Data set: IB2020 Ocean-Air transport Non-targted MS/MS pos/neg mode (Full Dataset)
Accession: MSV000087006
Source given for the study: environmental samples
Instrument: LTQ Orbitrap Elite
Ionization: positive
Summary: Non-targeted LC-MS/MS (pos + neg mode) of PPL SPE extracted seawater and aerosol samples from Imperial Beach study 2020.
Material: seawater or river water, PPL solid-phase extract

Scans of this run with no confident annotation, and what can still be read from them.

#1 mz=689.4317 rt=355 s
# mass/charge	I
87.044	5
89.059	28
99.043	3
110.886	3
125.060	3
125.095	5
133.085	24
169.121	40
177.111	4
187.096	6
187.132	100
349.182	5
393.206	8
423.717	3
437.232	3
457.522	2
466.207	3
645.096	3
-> Best ion formula, uncertain: C32H65O15+. This ion alone may not settle the call. (p = 0.78).
Peak assignments: 87.044 C4H7O2+; 89.059 C4H9O2+; 125.095 C8H13O+; 169.121 C10H17O2+; 187.096 C9H15O4+; 187.132 C10H19O3+

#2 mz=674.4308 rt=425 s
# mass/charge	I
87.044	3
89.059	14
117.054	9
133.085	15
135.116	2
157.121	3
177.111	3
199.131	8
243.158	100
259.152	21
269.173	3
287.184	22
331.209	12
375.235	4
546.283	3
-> Ion C31H64NO14+, likely [M+NH4]+ of C31H60O14; structure open. (p = 0.89).
Peak assignments: 89.059 C4H9O2+; 117.054 C5H9O3+; 199.131 C11H19O3+; 243.158 C13H23O4+; 259.152 C13H23O5+; 287.184 C15H27O5+; 331.209 C17H31O6+
Structure candidates for C31H60O14 [M+NH4]+, most likely first: O=C(O)CCCCCCCCCC(=O)OCCOCCOCCOCCOCCOCCOCCOCCOCCOCCO (in silico): 0.09; O=C(CCCCCCCCCC(=O)OCCOCCOCCOCCOCCOCCO)OCCOCCOCCOCCO (in silico): 0.03; not listed: 0.88

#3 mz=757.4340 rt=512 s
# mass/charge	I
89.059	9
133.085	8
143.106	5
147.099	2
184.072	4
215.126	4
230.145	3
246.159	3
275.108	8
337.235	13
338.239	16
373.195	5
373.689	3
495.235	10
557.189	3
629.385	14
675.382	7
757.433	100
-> Fragments with one fitting formula: 143.106 C8H15O2+, 89.059 C4H9O2+. Often a marker: 89.059 (polyethylene glycol unit); isomers are possible.

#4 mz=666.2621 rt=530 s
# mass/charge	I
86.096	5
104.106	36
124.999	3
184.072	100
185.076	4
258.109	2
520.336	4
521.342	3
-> Fragments with one fitting formula: 104.106 C5H14NO+, 86.096 C5H12N+. Often a marker: 104.106 (choline); isomers are possible.

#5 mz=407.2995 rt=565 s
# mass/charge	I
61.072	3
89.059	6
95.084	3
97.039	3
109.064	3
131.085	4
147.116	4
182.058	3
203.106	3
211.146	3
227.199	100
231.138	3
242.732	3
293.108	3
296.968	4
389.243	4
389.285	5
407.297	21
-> Formula candidates: C21H43O7+ 0.86. If right, neutral C21H42O7, [M+H]+. If C21H43O7+: fragments: 227.199 C14H27O2+, 147.116 C11H15+, 131.085 C10H11+, 89.059 C4H9O2+.

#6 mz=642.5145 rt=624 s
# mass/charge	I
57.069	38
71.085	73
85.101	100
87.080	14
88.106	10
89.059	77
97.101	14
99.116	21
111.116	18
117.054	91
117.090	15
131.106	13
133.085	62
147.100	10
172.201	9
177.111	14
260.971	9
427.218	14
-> [M+NH4]+ of C33H68O10; a weak lead is CCCCCCCCCCCCCCCOCCOCCOCCOCCOCCOCCOCCOCCOCCO or something close to it. Likely class: Organooxygen compounds. (p = 0.52).
Peak assignments: 57.069 C4H9+; 71.085 C5H11+; 85.101 C6H13+; 87.080 C5H11O+; 89.059 C4H9O2+; 97.101 C7H13+; 99.116 C7H15+; 111.116 C8H15+; 117.054 C5H9O3+; 117.090 C6H13O2+; 131.106 C7H15O2+; 147.100 C7H15O3+; 177.111 C8H17O4+
Structure candidates for C33H68O10 [M+NH4]+, most likely first: CCCCCCCCCCCCCCCOCCOCCOCCOCCOCCOCCOCCOCCOCCO: 0.23; CCCCCCCCCCCCCOCC(C)OCC(C)OCCOCCOCCOCCOCCOCCOCCO: 0.09; CCCCCCCCCCCCOCC(C)OCC(C)OCC(C)OCCOCCOCCOCCOCCOCCO: 0.07; CCCCCCCCCCCCCCOCC(C)OCCOCCOCCOCCOCCOCCOCCOCCO (in silico): 0.03; not listed: 0.58

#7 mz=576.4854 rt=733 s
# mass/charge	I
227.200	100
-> Best ion formula, uncertain: C32H66NO7+. This scan alone may not settle the call. (p = 0.72).
Peak assignments: 227.200 C14H27O2+
